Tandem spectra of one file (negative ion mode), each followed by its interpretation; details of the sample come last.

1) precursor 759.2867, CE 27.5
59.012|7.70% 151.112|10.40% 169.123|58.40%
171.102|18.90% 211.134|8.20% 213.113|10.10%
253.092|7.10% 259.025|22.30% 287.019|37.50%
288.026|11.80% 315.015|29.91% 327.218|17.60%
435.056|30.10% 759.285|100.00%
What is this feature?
Ranked ion formulas (unconfirmed): C39H43N4O12- (score 0.14, explains 93%).

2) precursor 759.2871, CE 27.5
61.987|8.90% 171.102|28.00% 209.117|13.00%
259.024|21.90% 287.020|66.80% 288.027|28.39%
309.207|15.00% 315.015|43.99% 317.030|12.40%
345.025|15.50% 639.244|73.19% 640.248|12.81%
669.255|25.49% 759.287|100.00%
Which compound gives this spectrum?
Ranked ion formulas (unconfirmed): C39H43N4O12- (score 0.29, explains 89%).

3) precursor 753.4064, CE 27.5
59.013|48.61% 71.013|37.50% 109.065|42.31%
163.112|33.50%(C11H15O-) 207.102|92.38%(C12H15O3-) 209.118|93.80%(C12H17O3-)
225.113|79.10%(C12H17O4-) 289.181|43.80%(C18H25O3-) 291.197|59.18%(C18H27O3-)
307.192|35.50%(C18H27O4-) 309.207|91.80%(C18H29O4-) 717.386|41.21%(C39H57O12- (loss of 2 H2O))
735.396|100.00%(C39H59O13- (loss of H2O)) 753.406|65.28%(C39H61O14- (precursor))
Identity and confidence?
Likely formula C39H62O14 ([M-H]-, ion C39H61O14-). (p = 0.72).

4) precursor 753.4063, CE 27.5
59.013|26.90% 61.987|56.40% 125.096|29.10%
185.118|26.49%(C10H17O3-) 207.102|37.11%(C12H15O3-) 211.133|51.61%(C12H19O3-)
213.113|56.30%(C11H17O4-) 225.113|24.80%(C12H17O4-) 253.092|23.50%(C9H17O8-)
277.217|58.98%(C18H29O2-) 291.197|34.59%(C18H27O3-) 309.207|31.01%(C18H29O4-)
323.223|30.59%(C19H31O4-) 753.406|100.00%(C39H61O14- (precursor))
Identity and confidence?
Ion formula probably C39H61O14-. (p = 0.68).

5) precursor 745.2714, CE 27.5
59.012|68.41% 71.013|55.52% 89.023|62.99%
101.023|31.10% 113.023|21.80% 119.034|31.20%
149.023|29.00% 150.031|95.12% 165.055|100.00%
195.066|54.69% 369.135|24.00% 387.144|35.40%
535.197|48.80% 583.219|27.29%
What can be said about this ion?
Mass differences fit C6H10O5 to 583.219. By mass alone: 150.031 C6H4N3O2-. Ranked ion formulas (unconfirmed): C38H41N4O12- (score 0.09, explains 100%).

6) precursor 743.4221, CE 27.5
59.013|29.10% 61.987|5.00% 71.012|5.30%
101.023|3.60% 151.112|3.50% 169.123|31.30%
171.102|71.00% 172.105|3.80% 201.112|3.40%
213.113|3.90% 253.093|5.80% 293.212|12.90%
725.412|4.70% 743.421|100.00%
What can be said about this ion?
Ranked ion formulas (unconfirmed): C39H59N4O10- (score 0.22, explains 89%).

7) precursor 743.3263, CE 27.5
59.013|16.70% 61.987|6.70% 71.012|9.30%
89.023|6.30% 101.023|8.30% 197.117|13.31%
291.196|20.90%(C18H27O3-) 309.207|100.00%(C18H29O4-) 310.211|8.80%
397.135|37.21%(C15H25O12-) 415.146|40.99%(C15H27O13-) 707.348|16.50%(C33H55O16- (loss of HCl))
708.352|5.60% 743.326|53.91%(C33H56ClO16- (precursor))
Identity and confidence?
Ion formula probably C33H56ClO16-. (p = 0.51).

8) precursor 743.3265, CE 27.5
59.013|14.70% 61.987|6.90% 71.013|8.70%
89.023|9.20% 101.023|8.90% 283.025|9.30%
291.197|23.40%(C18H27O3-) 309.207|100.00%(C18H29O4-) 310.210|8.10%
397.136|24.10% 415.146|19.60%(C15H27O13-) 707.349|70.31%(C33H55O16- (loss of HCl))
708.354|14.40% 743.325|26.81%(C33H56ClO16- (precursor))
Best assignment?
Ion formula probably C33H56ClO16-. (p = 0.51).

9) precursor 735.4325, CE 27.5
59.013|6.50% 71.013|4.10% 101.023|3.70%
179.143|3.70% 195.138|14.29%(C12H19O2-) 205.123|9.60%(C13H17O2-)
223.133|100.00%(C13H19O3-) 224.137|6.50% 235.082|3.40%
253.093|14.90%(C9H17O8-) 275.201|4.80%(C18H27O2-) 293.212|77.39%(C18H29O3-)
294.215|7.20% 459.223|8.90%(C22H35O10-)
Best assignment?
Ion formula probably C40H63O12-. (p = 0.51).

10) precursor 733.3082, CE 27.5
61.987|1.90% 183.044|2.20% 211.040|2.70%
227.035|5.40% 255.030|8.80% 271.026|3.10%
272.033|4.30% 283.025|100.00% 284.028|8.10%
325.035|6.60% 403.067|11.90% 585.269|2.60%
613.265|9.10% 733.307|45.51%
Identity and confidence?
Ranked ion formulas (unconfirmed): C38H45N4O11- (score 0.09, explains 94%).

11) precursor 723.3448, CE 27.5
59.013|36.79% 71.013|31.69% 89.023|29.71%
101.023|22.71% 153.091|21.80% 171.102|28.59%
197.118|16.70% 209.118|64.31%(C12H17O3-) 289.181|12.20%(C18H25O3-)
307.191|81.10%(C18H27O4-) 325.202|100.00%(C18H29O5-) 397.134|32.20%(C15H25O12-)
415.146|43.41%(C15H27O13-) 705.334|23.30%(C33H53O16- (loss of H2O))
Annotation?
Ion formula probably C33H55O17-. (p = 0.81).

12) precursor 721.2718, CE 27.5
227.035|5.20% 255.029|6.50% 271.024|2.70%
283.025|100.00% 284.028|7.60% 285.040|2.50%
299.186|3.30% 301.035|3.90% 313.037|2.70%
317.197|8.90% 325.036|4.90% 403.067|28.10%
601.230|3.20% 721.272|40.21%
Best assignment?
Ranked ion formulas (unconfirmed): C36H41N4O12- (score 0.09, explains 97%).

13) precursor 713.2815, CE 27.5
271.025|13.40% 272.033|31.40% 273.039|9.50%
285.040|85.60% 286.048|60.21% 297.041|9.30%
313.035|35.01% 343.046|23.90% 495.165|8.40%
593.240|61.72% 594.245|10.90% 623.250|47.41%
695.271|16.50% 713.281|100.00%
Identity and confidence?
Mass differences fit H2O to 695.271. Ranked ion formulas (unconfirmed): C38H41N4O10- (score 0.41, explains 94%).

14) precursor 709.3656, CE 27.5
59.013|17.50% 71.013|13.10% 89.023|13.40%
101.023|10.20% 113.023|4.80% 125.023|3.60%
171.102|4.80%(C9H15O3-) 197.117|4.00% 211.133|9.50%(C12H19O3-)
293.212|11.60%(C18H29O3-) 311.223|100.00%(C18H31O4-) 312.226|9.70%
397.135|24.00%(C15H25O12-) 415.146|25.49%(C15H27O13-)
Which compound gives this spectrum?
Ion formula probably C33H57O16-. (p = 0.56).

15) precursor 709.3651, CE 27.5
59.013|14.79% 61.987|13.90% 71.013|11.60%
89.023|12.70% 101.023|10.20% 113.023|4.40%
195.139|8.20%(C12H19O2-) 235.082|3.70% 293.213|6.80%(C18H29O3-)
311.223|100.00%(C18H31O4-) 312.227|10.60% 397.134|20.61%
415.146|18.20%(C15H27O13-) 709.372|4.40%(C33H57O16- (precursor))
Annotation?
Ion formula probably C33H57O16-. (p = 0.56).

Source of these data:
Organism listed for the study: Bombax ceiba
Mass spectrometer: Q Exactive
Study: Reference metabolome of Bombax ceiba, several tissues, redundant spectra removed
